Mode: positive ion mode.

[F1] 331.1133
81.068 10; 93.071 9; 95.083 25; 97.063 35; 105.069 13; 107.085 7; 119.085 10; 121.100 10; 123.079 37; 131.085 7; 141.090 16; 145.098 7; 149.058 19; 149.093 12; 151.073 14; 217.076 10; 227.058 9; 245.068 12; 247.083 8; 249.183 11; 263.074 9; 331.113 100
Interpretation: C16H20NaO6+; most likely C16H20O6 as [M+Na]+. No structure assigned. A better scan would help confirm this. Confidence 0.71. Elutes at 4.8 min.
Candidates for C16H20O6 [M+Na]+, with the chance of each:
6% 2-[2-(2-prop-2-enoyloxyethoxy)ethoxy]ethyl benzoate, C=CC(=O)OCCOCCOCCOC(=O)c1ccccc1
5% CCOC(=O)CC1(C2(c3ccccc3)OCCO2)OCCO1
89% not listed
Annotated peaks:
93.071 C7H9+
97.063 C4H10NaO+
123.079 C6H12NaO+
149.093 C8H14NaO+
151.073 C7H12NaO2+
227.058 C10H11O6+
331.113 C16H20NaO6+ (precursor)

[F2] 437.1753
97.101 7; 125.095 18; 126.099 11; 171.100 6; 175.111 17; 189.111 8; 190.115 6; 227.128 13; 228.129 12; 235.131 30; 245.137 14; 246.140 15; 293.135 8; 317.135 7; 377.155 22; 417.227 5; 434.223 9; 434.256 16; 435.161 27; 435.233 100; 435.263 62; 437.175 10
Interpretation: Ion formula probably C20H30NaO9+. Elutes at 4.8 min.

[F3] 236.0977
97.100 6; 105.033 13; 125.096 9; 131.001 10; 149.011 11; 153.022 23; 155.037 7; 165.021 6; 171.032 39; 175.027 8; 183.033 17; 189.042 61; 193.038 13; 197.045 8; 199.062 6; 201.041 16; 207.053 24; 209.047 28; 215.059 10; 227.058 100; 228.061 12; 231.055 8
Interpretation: Likely calcium adduct ion: CaC11H18NO2+. Confidence 0.69. Elutes at 4.8 min.

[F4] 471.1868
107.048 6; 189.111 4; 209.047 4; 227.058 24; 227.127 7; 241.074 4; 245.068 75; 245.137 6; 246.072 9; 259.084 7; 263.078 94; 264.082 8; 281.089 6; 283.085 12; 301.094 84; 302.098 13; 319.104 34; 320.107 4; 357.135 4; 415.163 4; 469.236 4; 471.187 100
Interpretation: Formula candidates: C22H31O11+ (95% of fragment height). The first would be C22H30O11 as [M+H]+. Under C22H31O11+: fragment formulas: 415.163 C19H27O10+, 319.104 C13H19O9+, 301.094 C13H17O8+, 283.085 C13H15O7+, 281.089 C10H17O9+, 263.078 C10H15O8+, 259.084 C11H15O7+, 245.137 C12H21O5+, 245.068 C10H13O7+, 227.127 C12H19O4+, 227.058 C10H11O6+, 189.111 C9H17O4+, 107.048 C7H7O+. Elutes at 4.8 min.

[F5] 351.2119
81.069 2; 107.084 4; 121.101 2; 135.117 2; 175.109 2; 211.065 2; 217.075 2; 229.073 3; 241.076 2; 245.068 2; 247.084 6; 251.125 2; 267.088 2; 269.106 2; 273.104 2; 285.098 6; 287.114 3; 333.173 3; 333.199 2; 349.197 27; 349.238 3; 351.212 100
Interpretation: Ion formula probably C18H32NaO5+. This ion alone may not settle the call. Elutes at 4.9 min.

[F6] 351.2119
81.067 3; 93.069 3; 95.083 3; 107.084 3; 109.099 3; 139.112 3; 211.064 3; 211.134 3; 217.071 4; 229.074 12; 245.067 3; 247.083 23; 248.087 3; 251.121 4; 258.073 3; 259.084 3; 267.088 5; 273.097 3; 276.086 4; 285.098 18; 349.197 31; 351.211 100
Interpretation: Ion formula probably C18H32NaO5+. This ion alone may not settle the call. Elutes at 5.0 min.

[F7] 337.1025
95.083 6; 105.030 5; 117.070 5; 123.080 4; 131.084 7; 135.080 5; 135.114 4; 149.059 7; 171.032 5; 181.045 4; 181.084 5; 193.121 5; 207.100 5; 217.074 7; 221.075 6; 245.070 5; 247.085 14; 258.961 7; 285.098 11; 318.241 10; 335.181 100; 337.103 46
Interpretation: Ion formula probably C18H18NaO5+. This ion alone may not settle the call. Elutes at 5.0 min.

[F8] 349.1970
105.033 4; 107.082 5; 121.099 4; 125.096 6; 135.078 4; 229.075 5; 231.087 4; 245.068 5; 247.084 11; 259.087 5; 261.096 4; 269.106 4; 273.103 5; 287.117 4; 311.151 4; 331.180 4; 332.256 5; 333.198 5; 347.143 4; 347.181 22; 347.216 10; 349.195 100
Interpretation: No confident match or formula. Elutes at 5.0 min.

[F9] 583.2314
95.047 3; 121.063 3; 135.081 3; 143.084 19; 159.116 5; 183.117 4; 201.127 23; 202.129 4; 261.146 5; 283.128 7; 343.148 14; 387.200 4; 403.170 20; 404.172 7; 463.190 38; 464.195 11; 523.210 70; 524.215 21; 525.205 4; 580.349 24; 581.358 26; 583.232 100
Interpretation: Ion formula probably C26H40NaO13+. Confidence 0.58. Elutes at 5.0 min.
Annotated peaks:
121.063 C6H10NaO+
135.081 C9H11O+
283.128 C16H20NaO3+
403.170 C20H28NaO7+
463.190 C22H32NaO9+
523.210 C24H36NaO11+ (loss of C2H4O2)
583.232 C26H40NaO13+ (precursor)

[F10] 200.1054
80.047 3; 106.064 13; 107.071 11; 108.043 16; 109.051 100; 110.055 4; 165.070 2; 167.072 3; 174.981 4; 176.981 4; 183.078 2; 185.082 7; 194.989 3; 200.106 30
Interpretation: Tentatively 3-(4-methylanilino)phenol, Cc1ccc(Nc2cccc(O)c2)cc1 or a related isomer (C13H13NO, [M+H]+). Class: Benzene and substituted derivatives. Confidence 0.50. Elutes at 5.1 min.
Annotated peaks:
106.064 C7H8N+ (loss of C6H6O)
108.043 C6H6NO+ (loss of C7H8)
200.106 C13H14NO+ (precursor)

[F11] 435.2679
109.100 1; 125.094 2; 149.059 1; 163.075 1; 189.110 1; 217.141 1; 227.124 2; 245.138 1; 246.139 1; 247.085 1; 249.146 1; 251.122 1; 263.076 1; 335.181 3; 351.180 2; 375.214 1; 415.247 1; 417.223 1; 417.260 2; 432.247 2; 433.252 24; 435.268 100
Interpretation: Formula candidates: C20H39N2O8+ (84% of fragment height). Elutes at 5.2 min.

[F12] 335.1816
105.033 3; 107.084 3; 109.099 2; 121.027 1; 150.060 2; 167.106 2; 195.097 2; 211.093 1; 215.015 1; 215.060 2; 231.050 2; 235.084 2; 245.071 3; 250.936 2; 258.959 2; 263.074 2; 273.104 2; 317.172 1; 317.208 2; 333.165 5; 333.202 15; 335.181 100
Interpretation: Ion formula probably C17H28NaO5+. This ion alone may not settle the call. Elutes at 5.2 min.

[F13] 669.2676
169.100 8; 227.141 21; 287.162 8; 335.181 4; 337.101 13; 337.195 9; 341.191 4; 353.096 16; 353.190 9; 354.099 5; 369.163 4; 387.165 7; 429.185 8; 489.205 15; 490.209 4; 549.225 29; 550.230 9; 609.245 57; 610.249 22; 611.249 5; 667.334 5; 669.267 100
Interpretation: Ion formula probably C30H46NaO15+. A better scan would help confirm this. Confidence 0.65. Elutes at 5.2 min.
Annotated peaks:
429.185 C22H30NaO7+
489.205 C24H34NaO9+
549.225 C26H38NaO11+
669.267 C30H46NaO15+ (precursor)

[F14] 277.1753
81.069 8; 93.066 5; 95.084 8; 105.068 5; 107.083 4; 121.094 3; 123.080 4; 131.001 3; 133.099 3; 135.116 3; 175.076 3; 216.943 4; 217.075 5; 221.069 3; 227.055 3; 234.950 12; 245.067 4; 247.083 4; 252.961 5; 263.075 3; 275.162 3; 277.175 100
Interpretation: Ion formula probably C15H26NaO3+. A better scan would help confirm this. Elutes at 5.3 min.

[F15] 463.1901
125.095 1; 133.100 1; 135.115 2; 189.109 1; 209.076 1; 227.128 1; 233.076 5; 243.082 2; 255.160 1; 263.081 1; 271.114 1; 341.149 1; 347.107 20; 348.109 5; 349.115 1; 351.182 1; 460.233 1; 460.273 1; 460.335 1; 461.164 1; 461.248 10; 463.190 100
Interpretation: Ion formula probably C22H32NaO9+. A better scan would help confirm this. Confidence 0.76. Elutes at 5.3 min.
Annotated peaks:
233.076 C11H14NaO4+
255.160 C14H23O4+
271.114 C11H20NaO6+
347.107 C16H20NaO7+
463.190 C22H32NaO9+ (precursor)

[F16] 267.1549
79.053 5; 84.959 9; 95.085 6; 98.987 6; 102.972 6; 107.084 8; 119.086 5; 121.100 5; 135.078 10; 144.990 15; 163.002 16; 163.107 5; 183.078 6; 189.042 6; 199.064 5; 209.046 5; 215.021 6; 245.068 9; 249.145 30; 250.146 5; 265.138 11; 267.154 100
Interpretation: Composition C13H24NaO4+; not identified further. A better scan would help confirm this. Elutes at 5.3 min.

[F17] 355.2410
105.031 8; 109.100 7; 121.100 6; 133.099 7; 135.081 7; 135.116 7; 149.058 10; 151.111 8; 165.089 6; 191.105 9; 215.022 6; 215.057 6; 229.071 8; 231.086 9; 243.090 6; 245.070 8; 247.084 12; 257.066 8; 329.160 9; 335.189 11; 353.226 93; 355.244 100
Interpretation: No annotation. Elutes at 5.4 min.

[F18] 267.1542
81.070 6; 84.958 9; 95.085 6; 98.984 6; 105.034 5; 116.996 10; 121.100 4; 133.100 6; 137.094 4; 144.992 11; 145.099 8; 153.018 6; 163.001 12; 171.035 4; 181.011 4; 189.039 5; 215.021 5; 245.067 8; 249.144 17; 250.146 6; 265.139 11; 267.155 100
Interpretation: Ion formula probably C13H24NaO4+. A better scan would help confirm this. Confidence 0.80. Elutes at 5.4 min.
Candidates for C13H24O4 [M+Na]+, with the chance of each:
16% Brassylic acid, O=C(O)CCCCCCCCCCCC(=O)O
3% 7-Megastigmene-3,5,6,9-tetraol, CC(O)C=CC1(O)C(C)(C)CC(O)CC1(C)O
81% not listed
Annotated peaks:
81.070 C6H9+
105.034 C7H5O+
137.094 C7H14NaO+
153.018 C5H6NaO4+
249.144 C13H22NaO3+ (loss of H2O)
267.155 C13H24NaO4+ (precursor)

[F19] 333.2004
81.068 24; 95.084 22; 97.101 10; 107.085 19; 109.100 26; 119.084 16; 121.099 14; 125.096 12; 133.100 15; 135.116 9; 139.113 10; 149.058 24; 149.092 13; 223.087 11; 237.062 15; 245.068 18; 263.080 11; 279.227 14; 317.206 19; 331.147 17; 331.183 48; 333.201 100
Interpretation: Ion formula probably C18H30NaO4+. This ion alone may not settle the call. Confidence 0.73. Elutes at 5.4 min.
Annotated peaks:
97.101 C7H13+
139.113 C9H15O+
149.058 C7H10NaO2+
149.092 C8H14NaO+
333.201 C18H30NaO4+ (precursor)

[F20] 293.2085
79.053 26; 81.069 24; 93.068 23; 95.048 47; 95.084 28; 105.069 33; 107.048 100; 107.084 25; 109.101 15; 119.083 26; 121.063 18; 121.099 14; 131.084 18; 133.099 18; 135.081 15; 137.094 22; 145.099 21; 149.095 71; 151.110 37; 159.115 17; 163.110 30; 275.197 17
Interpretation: Composition C18H29O3+; not identified further. A better scan would help confirm this. Confidence 0.92. Elutes at 5.4 min.
Annotated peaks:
79.053 C6H7+
81.069 C6H9+
95.048 C6H7O+
95.084 C7H11+
105.069 C8H9+
107.048 C7H7O+
107.084 C8H11+
109.101 C8H13+
121.063 C8H9O+
131.084 C10H11+
135.081 C9H11O+
149.095 C10H13O+
163.110 C11H15O+

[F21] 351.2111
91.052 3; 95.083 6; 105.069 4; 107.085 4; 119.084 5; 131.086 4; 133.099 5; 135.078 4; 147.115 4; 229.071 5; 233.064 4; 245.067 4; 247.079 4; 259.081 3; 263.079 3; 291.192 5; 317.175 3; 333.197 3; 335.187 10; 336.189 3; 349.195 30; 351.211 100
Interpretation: Formula candidates: C18H32NaO5+ (74% of fragment height). Precursor loses C2H4O2 to 291.192. Elutes at 5.5 min.

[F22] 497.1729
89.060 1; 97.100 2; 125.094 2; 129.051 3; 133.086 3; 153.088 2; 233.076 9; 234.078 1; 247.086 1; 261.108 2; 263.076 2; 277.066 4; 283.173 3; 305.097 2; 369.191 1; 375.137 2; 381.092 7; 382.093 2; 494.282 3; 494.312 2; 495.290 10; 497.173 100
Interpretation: C25H30NaO9+; most likely C25H30O9 as [M+Na]+. No structure assigned. A better scan would help confirm this. Confidence 0.85. Elutes at 5.6 min.
Annotated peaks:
89.060 C4H9O2+
97.100 C7H13+
125.094 C6H14NaO+
129.051 C4H10NaO3+
133.086 C6H13O3+
153.088 C7H14NaO2+
233.076 C11H14NaO4+
261.108 C13H18NaO4+
277.066 C12H14NaO6+
305.097 C14H18NaO6+
381.092 C19H18NaO7+

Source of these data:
Species: Homo sapiens
MS platform: impact
Method: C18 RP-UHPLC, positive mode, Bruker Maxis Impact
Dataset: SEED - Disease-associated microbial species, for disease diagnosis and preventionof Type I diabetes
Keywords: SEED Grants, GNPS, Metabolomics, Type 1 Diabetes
